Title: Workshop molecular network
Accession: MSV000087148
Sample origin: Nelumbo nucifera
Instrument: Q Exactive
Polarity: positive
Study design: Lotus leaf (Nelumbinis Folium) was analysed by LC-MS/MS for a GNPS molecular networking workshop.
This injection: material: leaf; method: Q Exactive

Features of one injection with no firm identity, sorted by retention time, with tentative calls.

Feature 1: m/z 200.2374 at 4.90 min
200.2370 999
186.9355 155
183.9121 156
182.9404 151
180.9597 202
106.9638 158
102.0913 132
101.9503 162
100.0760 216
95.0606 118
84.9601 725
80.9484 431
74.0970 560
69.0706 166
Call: Tentative composition C13H30N+. Some main peaks are unassigned, so the spectrum may be mixed.

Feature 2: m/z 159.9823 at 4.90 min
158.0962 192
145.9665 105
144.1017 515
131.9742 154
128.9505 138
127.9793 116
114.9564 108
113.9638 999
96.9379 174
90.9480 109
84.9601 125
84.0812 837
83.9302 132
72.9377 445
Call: Likely inorganic or metal-containing ion. Confidence 0.80.

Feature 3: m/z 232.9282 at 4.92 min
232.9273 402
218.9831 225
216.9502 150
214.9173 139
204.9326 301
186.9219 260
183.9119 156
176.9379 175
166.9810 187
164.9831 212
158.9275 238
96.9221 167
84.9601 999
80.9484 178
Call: Likely inorganic or metal-containing ion. Confidence 0.80.

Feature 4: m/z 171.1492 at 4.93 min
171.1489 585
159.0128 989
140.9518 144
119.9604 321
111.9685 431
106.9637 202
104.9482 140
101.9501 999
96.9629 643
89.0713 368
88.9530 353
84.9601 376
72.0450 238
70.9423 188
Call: Tentative composition C9H19N2O+. This spectrum alone may not be enough to confirm it. Some main peaks are unassigned, so the spectrum may be mixed.

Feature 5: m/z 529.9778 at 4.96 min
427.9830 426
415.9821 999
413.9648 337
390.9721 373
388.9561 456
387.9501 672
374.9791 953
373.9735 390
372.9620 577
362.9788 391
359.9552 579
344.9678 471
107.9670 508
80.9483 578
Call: Likely inorganic or metal-containing ion. Confidence 0.80.

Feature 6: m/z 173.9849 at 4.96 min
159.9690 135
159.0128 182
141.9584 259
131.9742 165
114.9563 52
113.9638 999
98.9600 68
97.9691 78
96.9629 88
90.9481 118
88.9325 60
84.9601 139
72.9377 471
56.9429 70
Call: Likely inorganic or metal-containing ion. Confidence 0.80.

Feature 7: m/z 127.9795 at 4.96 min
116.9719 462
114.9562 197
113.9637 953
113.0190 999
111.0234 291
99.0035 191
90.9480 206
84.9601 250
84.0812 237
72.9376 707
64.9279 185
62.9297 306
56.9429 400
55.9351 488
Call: Probably not a sample metabolite as such: iron adduct ion, FeC3H6NO+. Confidence 0.97.

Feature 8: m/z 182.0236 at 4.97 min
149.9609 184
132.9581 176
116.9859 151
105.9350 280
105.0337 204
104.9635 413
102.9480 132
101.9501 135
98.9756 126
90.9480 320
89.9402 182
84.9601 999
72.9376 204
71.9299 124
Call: Likely inorganic or metal-containing ion. Confidence 0.80.

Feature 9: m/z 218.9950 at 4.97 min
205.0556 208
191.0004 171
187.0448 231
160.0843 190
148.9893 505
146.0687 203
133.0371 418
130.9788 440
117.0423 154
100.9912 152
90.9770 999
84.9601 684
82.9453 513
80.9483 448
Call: Probably not a sample metabolite as such: iron adduct ion, FeC6H11O5+. Confidence 0.94.

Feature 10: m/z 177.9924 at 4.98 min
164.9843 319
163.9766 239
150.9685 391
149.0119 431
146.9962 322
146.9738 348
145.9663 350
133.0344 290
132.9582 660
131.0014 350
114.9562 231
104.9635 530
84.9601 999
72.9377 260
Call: Likely inorganic or metal-containing ion. Confidence 0.80.

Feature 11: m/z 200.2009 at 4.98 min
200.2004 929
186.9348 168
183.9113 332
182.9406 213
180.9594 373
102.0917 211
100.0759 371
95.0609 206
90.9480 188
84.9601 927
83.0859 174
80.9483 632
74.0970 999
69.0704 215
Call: Tentative composition C12H26NO+.

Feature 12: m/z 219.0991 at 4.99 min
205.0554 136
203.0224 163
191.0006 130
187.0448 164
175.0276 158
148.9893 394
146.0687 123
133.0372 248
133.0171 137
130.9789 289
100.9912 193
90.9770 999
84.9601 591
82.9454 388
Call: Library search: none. No confident formula.

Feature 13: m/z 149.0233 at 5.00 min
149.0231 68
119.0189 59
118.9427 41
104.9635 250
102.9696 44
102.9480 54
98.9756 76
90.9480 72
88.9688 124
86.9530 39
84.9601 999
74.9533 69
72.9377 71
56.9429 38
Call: The ion is C8H5O3+. Possibly formed in the source. Some main peaks are unassigned, so the spectrum may be mixed.

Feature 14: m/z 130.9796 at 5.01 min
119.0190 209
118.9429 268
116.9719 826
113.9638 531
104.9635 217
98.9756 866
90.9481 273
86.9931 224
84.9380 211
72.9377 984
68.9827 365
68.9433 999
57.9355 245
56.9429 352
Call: Likely inorganic or metal-containing ion. Confidence 0.80.

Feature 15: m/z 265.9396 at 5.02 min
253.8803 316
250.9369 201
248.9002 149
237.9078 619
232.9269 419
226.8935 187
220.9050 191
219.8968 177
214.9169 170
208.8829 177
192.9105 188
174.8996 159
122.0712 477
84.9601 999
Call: Likely inorganic or metal-containing ion. Confidence 0.65.

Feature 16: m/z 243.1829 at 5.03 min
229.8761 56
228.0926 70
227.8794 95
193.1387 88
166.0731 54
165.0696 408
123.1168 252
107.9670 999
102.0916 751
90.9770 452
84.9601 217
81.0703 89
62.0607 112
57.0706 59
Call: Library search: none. No confident formula. By mass alone: 123.1168 C9H15+, 102.0916 C5H12NO+, 81.0703 C6H9+.

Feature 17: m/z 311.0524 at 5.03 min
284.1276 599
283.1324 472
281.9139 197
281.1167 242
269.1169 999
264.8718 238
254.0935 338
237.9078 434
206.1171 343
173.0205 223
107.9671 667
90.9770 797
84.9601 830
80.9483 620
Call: Likely inorganic or metal-containing ion. Confidence 0.80.

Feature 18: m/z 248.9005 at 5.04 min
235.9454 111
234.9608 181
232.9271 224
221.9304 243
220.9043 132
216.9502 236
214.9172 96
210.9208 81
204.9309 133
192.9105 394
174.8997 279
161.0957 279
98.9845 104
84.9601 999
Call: Likely inorganic or metal-containing ion. Confidence 0.80.

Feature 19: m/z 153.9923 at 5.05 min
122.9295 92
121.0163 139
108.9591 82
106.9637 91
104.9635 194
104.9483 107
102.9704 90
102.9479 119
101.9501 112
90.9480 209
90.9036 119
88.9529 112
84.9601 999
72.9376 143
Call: Likely inorganic or metal-containing ion. Confidence 0.65.

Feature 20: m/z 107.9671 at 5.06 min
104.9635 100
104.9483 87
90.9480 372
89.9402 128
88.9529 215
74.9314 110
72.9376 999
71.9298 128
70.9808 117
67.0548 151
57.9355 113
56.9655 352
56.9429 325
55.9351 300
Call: Likely inorganic or metal-containing ion. Confidence 0.80.

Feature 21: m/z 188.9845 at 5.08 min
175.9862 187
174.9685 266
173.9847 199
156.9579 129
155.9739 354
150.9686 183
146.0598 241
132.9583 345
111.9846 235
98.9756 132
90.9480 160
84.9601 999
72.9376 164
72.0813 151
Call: Likely inorganic or metal-containing ion. Confidence 0.80.

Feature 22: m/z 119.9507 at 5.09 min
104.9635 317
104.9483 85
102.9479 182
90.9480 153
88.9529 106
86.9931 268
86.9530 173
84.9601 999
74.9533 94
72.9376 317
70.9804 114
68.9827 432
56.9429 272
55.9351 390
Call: Likely inorganic or metal-containing ion. Confidence 0.80.

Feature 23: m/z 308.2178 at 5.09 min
308.2172 917 precursor
272.1964 329 C13H26N3O3+ (2 H2O lost)
234.1326 340
216.1230 384 C10H18NO4+ (C3H12N2O lost)
185.1281 449
146.1649 297 C7H20N3+
129.1385 999 C7H17N2+
112.1122 707 C7H14N+
107.9670 290
90.9770 647
84.9601 469
84.0811 697 C5H10N+
80.9482 293
72.0814 634 C4H10N+
Call: Likely formula C13H29N3O5 ([M+H]+, ion C13H30N3O5+). Likely class: Organooxygen compounds. Confidence 0.90.

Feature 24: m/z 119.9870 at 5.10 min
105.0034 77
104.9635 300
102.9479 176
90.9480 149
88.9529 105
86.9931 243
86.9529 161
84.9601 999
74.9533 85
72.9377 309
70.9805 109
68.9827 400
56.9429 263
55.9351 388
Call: Likely inorganic or metal-containing ion. Confidence 0.80.

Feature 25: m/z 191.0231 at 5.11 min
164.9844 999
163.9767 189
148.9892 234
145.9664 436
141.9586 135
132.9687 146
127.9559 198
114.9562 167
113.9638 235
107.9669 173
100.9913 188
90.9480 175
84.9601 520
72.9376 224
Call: Likely inorganic or metal-containing ion. Confidence 0.80.

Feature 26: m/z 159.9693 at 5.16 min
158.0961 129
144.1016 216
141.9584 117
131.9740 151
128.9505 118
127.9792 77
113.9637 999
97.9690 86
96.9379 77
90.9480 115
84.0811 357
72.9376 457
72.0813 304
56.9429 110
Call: Likely inorganic or metal-containing ion. Confidence 0.65.

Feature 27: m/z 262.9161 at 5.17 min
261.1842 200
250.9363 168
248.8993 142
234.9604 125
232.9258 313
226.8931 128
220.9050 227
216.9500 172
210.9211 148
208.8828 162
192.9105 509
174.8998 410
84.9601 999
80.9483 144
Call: Likely inorganic or metal-containing ion. Confidence 0.80.

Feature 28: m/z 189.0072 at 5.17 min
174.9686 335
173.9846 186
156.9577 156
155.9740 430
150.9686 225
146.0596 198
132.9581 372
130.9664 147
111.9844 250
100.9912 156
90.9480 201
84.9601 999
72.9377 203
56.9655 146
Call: Likely inorganic or metal-containing ion. Confidence 0.65.

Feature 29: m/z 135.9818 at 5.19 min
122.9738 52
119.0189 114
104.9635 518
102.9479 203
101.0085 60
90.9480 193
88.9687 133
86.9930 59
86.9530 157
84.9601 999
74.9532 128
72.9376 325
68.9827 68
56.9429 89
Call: Likely inorganic or metal-containing ion. Confidence 0.65.
